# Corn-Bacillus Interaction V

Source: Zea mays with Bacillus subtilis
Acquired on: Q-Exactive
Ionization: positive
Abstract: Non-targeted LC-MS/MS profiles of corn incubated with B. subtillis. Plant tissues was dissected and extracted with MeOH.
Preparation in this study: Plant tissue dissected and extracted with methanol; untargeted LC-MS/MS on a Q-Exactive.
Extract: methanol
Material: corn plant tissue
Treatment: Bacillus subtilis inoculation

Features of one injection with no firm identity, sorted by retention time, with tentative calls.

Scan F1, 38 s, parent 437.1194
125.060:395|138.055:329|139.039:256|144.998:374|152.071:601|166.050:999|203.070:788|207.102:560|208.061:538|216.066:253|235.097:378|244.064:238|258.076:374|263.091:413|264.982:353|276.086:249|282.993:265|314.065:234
Ranked ion formulas (unconfirmed): C19H21N2O10+ 0.38.

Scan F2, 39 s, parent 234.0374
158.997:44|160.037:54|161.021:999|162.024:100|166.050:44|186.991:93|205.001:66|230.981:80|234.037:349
Tentatively DIMBOA, COc1ccc2c(c1)OC(O)C(=O)N2O (C9H9NO5, [M+Na]+). Another ion of the same compound would help confirm this.
Peak assignments: 160.037 = C7H7NNaO2+ (C2H2O3 lost) | 161.021 = C7H6NaO3+ (C2H3NO2 lost) | 166.050 = C8H8NO3+ (CHNaO2 lost) | 234.037 = C9H9NNaO5+ (precursor)

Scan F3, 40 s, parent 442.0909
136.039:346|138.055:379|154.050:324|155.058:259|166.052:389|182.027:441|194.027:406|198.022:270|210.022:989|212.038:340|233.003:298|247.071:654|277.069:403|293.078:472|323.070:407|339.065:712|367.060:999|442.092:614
Ranked ion formulas (unconfirmed): C17H20N3O9S+ 0.39. Losses from the precursor: C2H5NO2 to 367.060.

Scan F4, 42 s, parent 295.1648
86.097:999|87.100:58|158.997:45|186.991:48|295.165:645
Ion formula probably C15H23N2O4+. This scan alone may not settle the call.
Peak assignments: 86.097 = C5H12N+ | 295.165 = C15H23N2O4+ (precursor)

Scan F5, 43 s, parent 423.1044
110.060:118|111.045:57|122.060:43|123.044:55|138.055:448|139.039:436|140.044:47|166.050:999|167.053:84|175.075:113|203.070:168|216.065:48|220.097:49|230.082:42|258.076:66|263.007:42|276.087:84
Tentatively DIMBOA, COc1ccc2c(c1)OC(O)C(=O)N2O (C9H9NO5, [2M+H]+). Another ion of the same compound would help confirm this.
Peak assignments: 110.060 = C6H8NO+ | 122.060 = C7H8NO+ | 123.044 = C7H7O2+ | 138.055 = C7H8NO2+ | 139.039 = C7H7O3+ | 166.050 = C8H8NO3+ | 175.075 = C11H11O2+ | 203.070 = C12H11O3+ | 216.065 = C12H10NO3+ | 220.097 = C12H14NO3+ | 230.082 = C13H12NO3+ (C5H7NO7 lost) | 258.076 = C14H12NO4+ (C4H7NO6 lost) | 276.087 = C14H14NO5+ (C4H5NO5 lost)

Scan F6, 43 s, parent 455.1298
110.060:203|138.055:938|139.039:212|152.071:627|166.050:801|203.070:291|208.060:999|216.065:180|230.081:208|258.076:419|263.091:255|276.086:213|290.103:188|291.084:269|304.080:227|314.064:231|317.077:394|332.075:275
Ion formula probably C19H23N2O11+.
Peak assignments: 110.060 = C6H8NO+ | 138.055 = C7H8NO2+ | 139.039 = C7H7O3+ | 152.071 = C8H10NO2+ | 166.050 = C8H8NO3+ | 203.070 = C12H11O3+ | 208.060 = C10H10NO4+ | 216.065 = C12H10NO3+ | 230.081 = C13H12NO3+ | 258.076 = C14H12NO4+ (C5H11NO7 lost) | 263.091 = C14H15O5+ (C5H8N2O6 lost) | 276.086 = C14H14NO5+ (C5H9NO6 lost) | 290.103 = C15H16NO5+ (C4H7NO6 lost) | 304.080 = C15H14NO6+ (C4H9NO5 lost) | 314.064 = C13H14O9+• | 317.077 = C15H13N2O6+ (C4H10O5 lost) | 332.075 = C16H14NO7+ (C3H9NO4 lost)

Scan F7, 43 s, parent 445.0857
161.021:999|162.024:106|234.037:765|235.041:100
Ion formula probably C18H18N2NaO10+.
Peak assignments: 161.021 = C7H6NaO3+ | 234.037 = C9H9NNaO5+

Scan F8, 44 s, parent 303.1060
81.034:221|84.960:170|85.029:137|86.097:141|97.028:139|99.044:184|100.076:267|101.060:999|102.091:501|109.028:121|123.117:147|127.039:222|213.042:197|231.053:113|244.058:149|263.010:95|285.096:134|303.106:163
Losses from the precursor: H2O to 285.096. Small ions: 123.117 C9H15+, 86.097 C5H12N+, 85.029 C4H5O2+, 81.034 C5H5O+.
